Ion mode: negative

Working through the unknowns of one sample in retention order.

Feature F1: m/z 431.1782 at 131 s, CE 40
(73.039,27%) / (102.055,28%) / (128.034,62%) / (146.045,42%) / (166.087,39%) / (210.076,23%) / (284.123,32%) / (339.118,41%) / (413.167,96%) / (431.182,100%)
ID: Formula candidates: C17H27N4O9- (94% of fragment height); C22H27N2O7- (94% of fragment height). Assuming C17H27N4O9-: assigned ions: 413.167 C17H25N4O8-, 339.118 C15H19N2O7-, 284.123 C12H18N3O5-, 210.076 C10H12NO4-, 166.087 C9H12NO2-, 146.045 C5H8NO4-, 128.034 C5H6NO3-, 102.055 C4H8NO2-, 73.039 C2H5N2O-. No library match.

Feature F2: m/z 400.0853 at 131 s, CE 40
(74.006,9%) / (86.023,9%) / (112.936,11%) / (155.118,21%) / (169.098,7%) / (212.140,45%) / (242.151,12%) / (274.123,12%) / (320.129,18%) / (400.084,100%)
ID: Fragments with one fitting formula: 86.023 C3H4NO2-. No formula scored well. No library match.

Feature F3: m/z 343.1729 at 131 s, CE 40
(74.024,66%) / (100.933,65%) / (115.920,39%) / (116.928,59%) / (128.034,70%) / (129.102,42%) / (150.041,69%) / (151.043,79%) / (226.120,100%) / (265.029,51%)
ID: Ion formula probably C15H24N3O6-. What was isolated is the M+1 isotope of that ion.

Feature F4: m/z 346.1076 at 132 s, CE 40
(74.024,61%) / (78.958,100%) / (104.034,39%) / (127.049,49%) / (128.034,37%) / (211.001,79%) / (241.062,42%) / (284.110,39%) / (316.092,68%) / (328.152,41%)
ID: Fragments with one fitting formula: 128.034 C5H6NO3-, 104.034 C3H6NO3-, 74.024 C2H4NO2-. Often a marker: 74.024 (glycinate); isomers are possible. No formula scored well. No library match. The spectrum may be mixed.

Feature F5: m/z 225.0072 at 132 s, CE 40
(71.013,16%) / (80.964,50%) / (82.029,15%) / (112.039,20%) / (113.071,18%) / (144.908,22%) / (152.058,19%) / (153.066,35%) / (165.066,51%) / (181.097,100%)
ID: Ion formula probably C6H9O7S-. This ion alone may not settle the call. The spectrum may be mixed.

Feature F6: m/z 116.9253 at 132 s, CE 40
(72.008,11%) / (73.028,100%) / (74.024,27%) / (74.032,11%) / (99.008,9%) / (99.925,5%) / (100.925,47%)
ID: No formula scored well. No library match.

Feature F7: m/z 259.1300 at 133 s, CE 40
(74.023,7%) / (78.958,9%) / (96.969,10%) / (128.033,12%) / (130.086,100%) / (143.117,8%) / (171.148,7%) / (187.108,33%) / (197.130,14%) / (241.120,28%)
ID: Mass differences fit C5H7NO3 to 130.086. Formula candidates: C11H19N2O5- (63% of fragment height). Assuming C11H19N2O5-: peaks explained: 187.108 C8H15N2O3-, 171.148 C9H19N2O-, 143.117 C7H15N2O-, 130.086 C6H12NO2-, 128.033 C5H6NO3-, 74.023 C2H4NO2-. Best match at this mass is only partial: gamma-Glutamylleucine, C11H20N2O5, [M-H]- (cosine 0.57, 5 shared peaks). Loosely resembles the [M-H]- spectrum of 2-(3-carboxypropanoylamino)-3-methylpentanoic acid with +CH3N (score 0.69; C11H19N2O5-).

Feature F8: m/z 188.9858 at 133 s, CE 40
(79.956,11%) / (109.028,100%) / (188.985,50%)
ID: Ion formula probably C6H5O5S-. The call may need more than this one scan.
Peaks:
- 109.028: C6H5O2-
- 188.985: C6H5O5S- (precursor)
Structure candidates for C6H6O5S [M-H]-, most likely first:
- Quinol sulfate, O=S(=O)(O)Oc1ccc(O)cc1 (0.10)
- Pyrocatechol sulfate, O=S(=O)(O)Oc1ccccc1O (0.07)
- Dobesilic acid, O=S(=O)(O)c1cc(O)ccc1O (0.04)
- other (0.79)

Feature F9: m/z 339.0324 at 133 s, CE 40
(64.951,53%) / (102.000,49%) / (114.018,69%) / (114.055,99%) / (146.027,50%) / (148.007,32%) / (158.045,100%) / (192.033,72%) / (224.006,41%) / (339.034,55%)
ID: Fragments with one fitting formula: 114.055 C5H8NO2-, 114.018 C4H4NO3-. Formula candidates: C10H15N2O7S2- (88% of fragment height). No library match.

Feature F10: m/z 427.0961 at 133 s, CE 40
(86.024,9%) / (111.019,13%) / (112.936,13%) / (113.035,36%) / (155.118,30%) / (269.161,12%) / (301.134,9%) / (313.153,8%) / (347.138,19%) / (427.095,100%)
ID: Mass differences fit SO3 to 347.138. Fragments with one fitting formula: 86.024 C3H4NO2-. Formula candidates: C13H23N4O8S2- (95% of fragment height). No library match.

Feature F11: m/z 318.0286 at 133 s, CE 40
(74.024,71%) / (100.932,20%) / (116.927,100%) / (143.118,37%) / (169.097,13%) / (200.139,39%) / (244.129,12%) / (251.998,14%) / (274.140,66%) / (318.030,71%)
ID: Fragments with one fitting formula: 74.024 C2H4NO2-. Often a marker: 74.024 (glycinate); isomers are possible. No formula scored well. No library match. The spectrum may be mixed.

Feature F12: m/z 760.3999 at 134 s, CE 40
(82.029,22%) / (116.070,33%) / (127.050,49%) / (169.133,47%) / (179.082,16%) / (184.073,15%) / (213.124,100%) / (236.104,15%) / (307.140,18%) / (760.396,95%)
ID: Fragments with one fitting formula: 116.070 C5H10NO2-, 82.029 C4H4NO-. No formula scored well. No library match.

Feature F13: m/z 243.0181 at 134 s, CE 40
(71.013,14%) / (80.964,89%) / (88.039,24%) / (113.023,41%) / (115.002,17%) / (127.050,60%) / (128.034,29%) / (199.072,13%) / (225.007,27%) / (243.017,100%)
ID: Ion formula probably C6H11O8S-. The spectrum may be mixed.
Peaks:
- 71.013: C3H3O2-
- 80.964: HO3S-
- 113.023: C5H5O3-
- 115.002: C4H3O4-
- 225.007: C6H9O7S-
- 243.017: C6H11O8S- (precursor)

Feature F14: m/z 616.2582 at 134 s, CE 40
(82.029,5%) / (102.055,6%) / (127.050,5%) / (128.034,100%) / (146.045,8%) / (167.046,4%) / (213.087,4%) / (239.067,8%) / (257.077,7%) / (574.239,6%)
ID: Fragments with one fitting formula: 128.034 C5H6NO3-, 102.055 C4H8NO2-. No formula scored well. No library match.

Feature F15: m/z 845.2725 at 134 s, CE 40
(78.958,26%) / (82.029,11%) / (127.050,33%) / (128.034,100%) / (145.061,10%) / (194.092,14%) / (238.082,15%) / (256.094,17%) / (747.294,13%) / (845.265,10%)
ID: Mass differences fit H3PO4 to 747.294. Fragments with one fitting formula: 128.034 C5H6NO3-. No formula scored well. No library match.

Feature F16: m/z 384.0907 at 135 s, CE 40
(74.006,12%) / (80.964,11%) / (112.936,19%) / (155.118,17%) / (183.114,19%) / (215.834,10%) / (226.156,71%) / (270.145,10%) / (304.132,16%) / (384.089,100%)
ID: Mass differences fit SO3 to 304.132. Formula candidates: C12H22N3O7S2- (86% of fragment height). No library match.

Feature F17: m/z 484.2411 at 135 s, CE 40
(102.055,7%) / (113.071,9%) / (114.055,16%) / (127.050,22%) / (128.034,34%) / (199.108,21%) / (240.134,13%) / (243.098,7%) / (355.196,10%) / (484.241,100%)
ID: Mass differences fit C5H7NO3 to 355.196. Fragments with one fitting formula: 128.034 C5H6NO3-, 102.055 C4H8NO2-. No formula scored well. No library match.

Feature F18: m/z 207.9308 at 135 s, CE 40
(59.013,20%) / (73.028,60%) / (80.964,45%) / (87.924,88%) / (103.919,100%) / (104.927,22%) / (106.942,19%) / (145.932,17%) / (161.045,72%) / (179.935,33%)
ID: Likely iron adduct ion: FeC3H4O7-.

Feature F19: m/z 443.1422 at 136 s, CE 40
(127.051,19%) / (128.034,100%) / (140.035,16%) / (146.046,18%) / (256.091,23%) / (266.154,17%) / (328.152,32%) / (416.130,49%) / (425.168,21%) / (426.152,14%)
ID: Mass differences fit HCN to 416.130. Fragments with one fitting formula: 140.035 C6H6NO3-, 128.034 C5H6NO3-. No formula scored well. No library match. The spectrum may be mixed.

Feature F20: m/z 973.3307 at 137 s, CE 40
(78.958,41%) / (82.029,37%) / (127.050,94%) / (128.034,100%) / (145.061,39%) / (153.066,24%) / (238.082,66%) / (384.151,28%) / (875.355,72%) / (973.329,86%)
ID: Fragments with one fitting formula: 128.034 C5H6NO3-, 82.029 C4H4NO-. No formula scored well. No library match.

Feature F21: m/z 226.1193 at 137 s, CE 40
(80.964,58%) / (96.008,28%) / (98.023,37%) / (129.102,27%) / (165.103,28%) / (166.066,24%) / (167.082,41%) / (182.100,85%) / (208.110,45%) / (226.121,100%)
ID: Fragments with one fitting formula: 96.008 C4H2NO2-. No formula scored well. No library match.

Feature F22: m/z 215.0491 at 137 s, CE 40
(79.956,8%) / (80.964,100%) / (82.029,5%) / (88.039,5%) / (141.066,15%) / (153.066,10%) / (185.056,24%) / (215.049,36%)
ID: No formula scored well. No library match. The spectrum may be mixed.

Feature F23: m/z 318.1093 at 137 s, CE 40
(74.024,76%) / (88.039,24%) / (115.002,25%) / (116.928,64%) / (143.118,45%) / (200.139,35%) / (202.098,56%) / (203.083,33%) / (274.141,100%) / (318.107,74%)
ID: Ion C15H16N3O5-, likely [M-H]- of C15H17N3O5; structure open. The spectrum may be mixed.

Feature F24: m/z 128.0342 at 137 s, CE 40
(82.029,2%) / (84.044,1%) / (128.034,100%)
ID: Composition C5H6NO3-; not identified further.
Peaks:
- 82.029: C4H4NO-
- 84.044: C4H6NO-
- 128.034: C5H6NO3- (precursor)

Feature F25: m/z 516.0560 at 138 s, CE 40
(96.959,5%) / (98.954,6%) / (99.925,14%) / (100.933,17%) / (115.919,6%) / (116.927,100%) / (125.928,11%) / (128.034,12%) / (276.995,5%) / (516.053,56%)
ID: Likely inorganic or metal-containing ion.

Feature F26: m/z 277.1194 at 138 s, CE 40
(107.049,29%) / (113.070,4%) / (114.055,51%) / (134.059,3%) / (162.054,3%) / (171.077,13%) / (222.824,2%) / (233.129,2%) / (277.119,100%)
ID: [M-H]- of C14H18N2O4; probably tyrosyl-proline, NC(Cc1ccc(O)cc1)C(=O)N1CCCC1C(=O)O or a near isomer.
Peaks:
- 107.049: C7H7O-
- 113.070: C5H9N2O-
- 114.055: C5H8NO2-
- 134.059: C8H8NO-
- 162.054: C9H8NO2-
- 171.077: C7H11N2O3-
- 233.129: C13H17N2O2-
- 277.119: C14H17N2O4- (precursor)
Structure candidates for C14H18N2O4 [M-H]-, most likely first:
- tyrosyl-proline, NC(Cc1ccc(O)cc1)C(=O)N1CCCC1C(=O)O (0.89)
- other (0.11)

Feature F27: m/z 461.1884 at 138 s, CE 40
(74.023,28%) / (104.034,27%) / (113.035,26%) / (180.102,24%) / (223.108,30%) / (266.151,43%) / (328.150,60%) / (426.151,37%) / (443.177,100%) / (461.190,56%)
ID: Mass differences fit H2O to 443.177, H2O + NH3 to 426.151. Formula candidates: C18H29N4O10- (100% of fragment height); C23H29N2O8- (100% of fragment height). Top candidate: [M-H]- of C18H30N4O10. Assuming C18H29N4O10-: assigned ions: 443.177 C18H27N4O9-, 426.151 C18H24N3O9-, 328.150 C14H22N3O6-, 223.108 C11H15N2O3-, 180.102 C10H14NO2-, 113.035 C4H5N2O2-, 104.034 C3H6NO3-, 74.023 C2H4NO2-. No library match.

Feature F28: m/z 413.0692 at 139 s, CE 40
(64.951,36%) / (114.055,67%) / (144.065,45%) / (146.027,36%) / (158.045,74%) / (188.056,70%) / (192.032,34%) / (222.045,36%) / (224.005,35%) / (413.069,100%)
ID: Formula candidates: C13H21N2O9S2- (97% of fragment height). Top candidate: [M-H]- of C13H22N2O9S2. Assuming C13H21N2O9S2-: assigned ions: 192.032 C6H10NO4S-, 158.045 C6H8NO4-, 146.027 C5H8NO2S-, 144.065 C6H10NO3-, 114.055 C5H8NO2-, 64.951 HS2-. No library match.

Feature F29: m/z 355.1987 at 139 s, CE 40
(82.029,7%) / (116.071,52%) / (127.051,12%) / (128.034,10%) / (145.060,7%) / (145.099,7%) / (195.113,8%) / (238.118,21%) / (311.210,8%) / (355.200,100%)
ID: Fragments with one fitting formula: 145.060 C5H9N2O3-, 128.034 C5H6NO3-, 116.071 C5H10NO2-, 82.029 C4H4NO-. Formula candidates: C16H27N4O5- (81% of fragment height). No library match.

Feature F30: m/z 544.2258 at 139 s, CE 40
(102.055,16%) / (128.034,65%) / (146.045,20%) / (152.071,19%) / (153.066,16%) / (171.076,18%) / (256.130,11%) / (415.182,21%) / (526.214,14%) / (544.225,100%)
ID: Mass differences fit H2O to 526.214, C5H7NO3 to 415.182. Fragments with one fitting formula: 128.034 C5H6NO3-, 102.055 C4H8NO2-. Formula candidates: C27H34N3O9- (100% of fragment height); C31H34N3O4S- (100% of fragment height). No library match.

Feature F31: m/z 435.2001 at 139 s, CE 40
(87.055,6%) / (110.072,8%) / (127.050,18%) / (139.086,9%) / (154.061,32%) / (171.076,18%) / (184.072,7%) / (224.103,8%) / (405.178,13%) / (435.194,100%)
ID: Fragments with one fitting formula: 87.055 C3H7N2O-. No formula scored well. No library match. The spectrum may be mixed.

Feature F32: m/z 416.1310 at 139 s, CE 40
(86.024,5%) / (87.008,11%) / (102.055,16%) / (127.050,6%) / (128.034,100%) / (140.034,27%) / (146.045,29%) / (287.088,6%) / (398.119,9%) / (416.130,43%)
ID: Ion C16H22N3O10-, likely [M-H]- of C16H23N3O10; structure open.
Peaks:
- 86.024: C3H4NO2-
- 87.008: C3H3O3-
- 102.055: C4H8NO2-
- 127.050: C5H7N2O2-
- 128.034: C5H6NO3-
- 140.034: C6H6NO3-
- 146.045: C5H8NO4-
- 287.088: C11H15N2O7-
- 398.119: C16H20N3O9-
- 416.130: C16H22N3O10- (precursor)

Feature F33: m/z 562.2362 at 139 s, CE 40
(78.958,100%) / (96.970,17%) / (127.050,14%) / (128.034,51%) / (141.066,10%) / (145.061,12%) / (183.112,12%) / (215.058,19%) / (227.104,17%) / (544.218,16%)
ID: Fragments with one fitting formula: 128.034 C5H6NO3-. No formula scored well. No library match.

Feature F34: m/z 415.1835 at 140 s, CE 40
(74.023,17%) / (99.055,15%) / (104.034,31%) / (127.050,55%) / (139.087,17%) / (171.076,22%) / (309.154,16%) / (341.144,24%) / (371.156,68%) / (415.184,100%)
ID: Fragments with one fitting formula: 104.034 C3H6NO3-, 74.023 C2H4NO2-. Often a marker: 74.023 (glycinate); isomers are possible. Formula candidates: C17H27N4O8- (100% of fragment height). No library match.
